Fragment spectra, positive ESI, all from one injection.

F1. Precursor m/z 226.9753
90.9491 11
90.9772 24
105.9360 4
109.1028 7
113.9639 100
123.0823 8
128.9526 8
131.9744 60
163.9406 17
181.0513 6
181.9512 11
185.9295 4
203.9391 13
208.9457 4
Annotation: Reads as inorganic or metal-containing ion. Confidence 0.80. Retention time: 0.7 min.

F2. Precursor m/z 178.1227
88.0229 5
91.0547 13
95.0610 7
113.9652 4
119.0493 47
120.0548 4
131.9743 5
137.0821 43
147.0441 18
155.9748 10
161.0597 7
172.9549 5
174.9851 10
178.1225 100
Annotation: Composition C11H16NO+; not identified further. This scan alone may not settle the call. Retention time: 0.7 min.

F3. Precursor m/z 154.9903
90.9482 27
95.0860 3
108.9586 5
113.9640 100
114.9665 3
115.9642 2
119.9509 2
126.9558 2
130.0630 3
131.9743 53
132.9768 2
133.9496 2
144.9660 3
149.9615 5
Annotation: Reads as inorganic or metal-containing ion. Confidence 0.80. Retention time: 0.8 min.

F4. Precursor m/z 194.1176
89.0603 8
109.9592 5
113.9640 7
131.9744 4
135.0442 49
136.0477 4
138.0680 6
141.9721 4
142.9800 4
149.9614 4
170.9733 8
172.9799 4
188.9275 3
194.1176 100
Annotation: Best ion formula, uncertain: C11H16NO2+. Confidence 0.85. Retention time: 0.8 min.
Chance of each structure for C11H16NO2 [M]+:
  (4-carboxyphenyl)methyl-trimethylazanium, C[N+](C)(C)Cc1ccc(C(=O)O)cc1: 12%
  something else: 88%
Peak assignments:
  194.1176 precursor
  138.0680 C8H10O2+•
  135.0442 C8H7O2+ loss of C3H9N

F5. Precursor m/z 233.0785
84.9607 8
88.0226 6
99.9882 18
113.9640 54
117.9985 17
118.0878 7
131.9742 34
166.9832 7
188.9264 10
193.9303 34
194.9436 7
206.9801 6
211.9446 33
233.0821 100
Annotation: Reads as inorganic or metal-containing ion. Confidence 0.80. Retention time: 0.8 min.

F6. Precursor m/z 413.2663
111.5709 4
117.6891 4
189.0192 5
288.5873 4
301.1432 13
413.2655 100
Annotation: Composition C24H38NaO4+; not identified further. This scan alone may not settle the call. Retention time: 0.9 min.

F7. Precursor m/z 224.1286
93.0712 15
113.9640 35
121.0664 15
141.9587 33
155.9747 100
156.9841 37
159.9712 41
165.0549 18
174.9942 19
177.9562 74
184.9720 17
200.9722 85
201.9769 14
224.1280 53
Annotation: Best ion formula, uncertain: C12H18NO3+. This scan alone may not settle the call. Some main peaks are unassigned, so the spectrum may be mixed. Retention time: 0.9 min.

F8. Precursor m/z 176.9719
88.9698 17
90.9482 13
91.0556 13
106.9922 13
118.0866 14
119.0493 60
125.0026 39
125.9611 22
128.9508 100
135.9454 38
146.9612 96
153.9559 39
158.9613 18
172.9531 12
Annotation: Reads as inorganic or metal-containing ion. Confidence 0.80. Retention time: 0.9 min.

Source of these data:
Listed for the study as a whole: Homo sapiens, environmental samples
Instrument: Orbitrap (Q-Exactive)
Study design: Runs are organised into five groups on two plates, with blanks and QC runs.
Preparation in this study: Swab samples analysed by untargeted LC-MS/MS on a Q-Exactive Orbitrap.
Material: swab
Repository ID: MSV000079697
